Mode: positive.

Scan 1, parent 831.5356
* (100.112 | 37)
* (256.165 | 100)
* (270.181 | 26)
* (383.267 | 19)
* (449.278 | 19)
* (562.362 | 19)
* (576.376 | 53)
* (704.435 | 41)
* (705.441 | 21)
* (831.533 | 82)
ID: Small ions: 100.112 C6H14N+. Eluted at 292 s.

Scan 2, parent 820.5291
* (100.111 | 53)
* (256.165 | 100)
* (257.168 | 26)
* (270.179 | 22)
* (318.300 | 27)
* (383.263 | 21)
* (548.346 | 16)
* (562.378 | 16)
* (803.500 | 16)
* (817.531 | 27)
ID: Losses from the precursor: NH3 to 803.500. Small ions: 100.111 C6H14N+. Eluted at 267 s.

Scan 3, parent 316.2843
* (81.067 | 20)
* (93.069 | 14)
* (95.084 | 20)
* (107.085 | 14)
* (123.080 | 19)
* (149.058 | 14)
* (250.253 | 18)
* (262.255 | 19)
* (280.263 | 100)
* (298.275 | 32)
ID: Best ion formula, uncertain: C18H38NO3+. (p = 0.82). Eluted at 259 s.
Peak formulas, by exact mass: 280.263: C18H34NO+ (2 H2O lost); 250.253: C17H32N+ (CH6O3 lost); 123.080: C8H11O+; 107.085: C8H11+; 95.084: C7H11+; 93.069: C7H9+

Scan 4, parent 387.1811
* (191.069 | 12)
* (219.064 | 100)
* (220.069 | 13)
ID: Candidate ion formulas, none certain: C20H24FN4O3+, score 0.12. Eluted at 290 s.

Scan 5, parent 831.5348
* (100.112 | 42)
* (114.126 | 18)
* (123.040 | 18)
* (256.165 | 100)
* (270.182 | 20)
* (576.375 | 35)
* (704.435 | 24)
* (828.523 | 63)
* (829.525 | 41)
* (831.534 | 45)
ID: Small ions: 114.126 C7H16N+, 100.112 C6H14N+. Eluted at 293 s.

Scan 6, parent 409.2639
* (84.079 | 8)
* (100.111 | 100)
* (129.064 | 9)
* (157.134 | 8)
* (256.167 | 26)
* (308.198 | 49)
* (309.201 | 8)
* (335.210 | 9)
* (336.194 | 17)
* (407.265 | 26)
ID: Small ions: 100.111 C6H14N+, 84.079 C5H10N+. Eluted at 285 s.

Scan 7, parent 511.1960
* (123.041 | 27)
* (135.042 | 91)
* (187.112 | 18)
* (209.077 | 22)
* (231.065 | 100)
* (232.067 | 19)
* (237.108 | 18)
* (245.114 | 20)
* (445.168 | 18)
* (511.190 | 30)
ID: C28H31O9+; most likely C28H30O9 as [M+H]+. No structure assigned. This scan alone may not settle the call. (p = 0.90). Eluted at 267 s.
Peak formulas, by exact mass: 511.190: C28H31O9+ (precursor); 245.114: C15H17O3+; 231.065: C13H11O4+; 135.042: C8H7O2+
Structure candidates for C28H30O9 [M+H]+, most likely first: Terreulactone A, COc1ccc(-c2cc3c(c(=O)o2)CC2(O)C(C)(CCC45OC(=O)C(OC)(C(=O)C24C)C5(C)C)O3)cc1 (31%); Millmerranone E, COc1ccc(-c2cc3c(c(=O)o2)CC2(O)C(C)(CCC4(O)C(C)(C)C5=C(OCO5)C(=O)C24C)O3)cc1 (21%); not listed (48%)

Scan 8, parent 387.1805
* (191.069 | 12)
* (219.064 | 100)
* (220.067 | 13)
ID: C22H27O6+; most likely C22H26O6 as [M+H]+. No structure assigned. This scan alone may not settle the call. (p = 0.73). Eluted at 270 s.
Peak formulas, by exact mass: 219.064: C12H11O4+; 191.069: C11H11O3+
Structure candidates for C22H26O6 [M+H]+, most likely first: Cc1cc(O)c2c(c1)C=CCC1OC(C)(C)OC1C(=O)C=CCC(C)OC2=O (8%); Penibenzone B, COc1c(C(CC(C)C)OC)ccc(O)c1C(=O)c1c(O)cc(C)cc1C=O (8%); not listed (84%)

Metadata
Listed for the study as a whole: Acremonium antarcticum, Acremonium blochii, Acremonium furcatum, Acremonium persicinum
Mass spectrometer: impact HD
Preparation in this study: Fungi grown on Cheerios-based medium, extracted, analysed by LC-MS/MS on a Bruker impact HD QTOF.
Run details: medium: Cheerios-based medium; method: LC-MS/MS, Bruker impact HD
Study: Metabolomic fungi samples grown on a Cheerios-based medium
Tags: Metabolomic, fungi, Microbes, Cheerios
